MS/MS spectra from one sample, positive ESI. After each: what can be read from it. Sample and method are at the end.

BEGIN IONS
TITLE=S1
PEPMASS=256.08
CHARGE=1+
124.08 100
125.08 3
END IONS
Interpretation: Composition C11H14NO6+; not identified further. A better scan would help confirm this. Elutes at 7.0 min. CE 35.

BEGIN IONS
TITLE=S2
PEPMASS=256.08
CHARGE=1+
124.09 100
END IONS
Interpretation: Composition C11H14NO6+; not identified further. A better scan would help confirm this. Elutes at 7.1 min. CE 35.

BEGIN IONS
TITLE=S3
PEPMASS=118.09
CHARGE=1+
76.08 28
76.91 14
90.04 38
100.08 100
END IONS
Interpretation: Best ion formula, uncertain: C5H12NO2+. Elutes at 7.1 min. CE 35.

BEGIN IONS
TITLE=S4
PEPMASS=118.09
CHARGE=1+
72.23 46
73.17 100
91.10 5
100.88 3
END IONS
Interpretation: Best ion formula, uncertain: C5H12NO2+. A better scan would help confirm this. Elutes at 7.1 min. CE 35.

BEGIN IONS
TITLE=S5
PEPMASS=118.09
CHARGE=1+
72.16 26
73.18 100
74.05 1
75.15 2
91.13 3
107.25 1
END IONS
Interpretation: Best ion formula, uncertain: C5H12NO2+. A better scan would help confirm this. Elutes at 7.2 min. CE 35.

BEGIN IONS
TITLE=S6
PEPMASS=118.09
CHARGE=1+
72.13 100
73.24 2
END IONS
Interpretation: Best ion formula, uncertain: C5H12NO2+. A better scan would help confirm this. Elutes at 7.2 min. CE 35.

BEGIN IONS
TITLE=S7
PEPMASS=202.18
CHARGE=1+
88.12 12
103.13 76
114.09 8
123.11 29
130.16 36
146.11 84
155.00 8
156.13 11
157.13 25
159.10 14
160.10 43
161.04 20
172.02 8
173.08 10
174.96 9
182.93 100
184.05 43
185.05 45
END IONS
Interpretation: Best ion formula, uncertain: C11H24NO2+. Elutes at 7.5 min. CE 35.

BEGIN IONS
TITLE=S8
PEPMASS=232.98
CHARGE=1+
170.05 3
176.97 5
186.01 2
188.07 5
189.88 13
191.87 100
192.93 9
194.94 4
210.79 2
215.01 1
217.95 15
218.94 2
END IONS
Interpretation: Likely inorganic or metal-containing ion. A better scan would help confirm this. Confidence 0.78. Elutes at 7.7 min. CE 35.

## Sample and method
Listed for the study as a whole: Physcomitrium patens, blank sample
Instrument: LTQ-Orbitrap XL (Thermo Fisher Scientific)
Sample: strain: Gransden; tissue: gametophore; organism: Physcomitrium patens; treatment: 18O treatment
Title: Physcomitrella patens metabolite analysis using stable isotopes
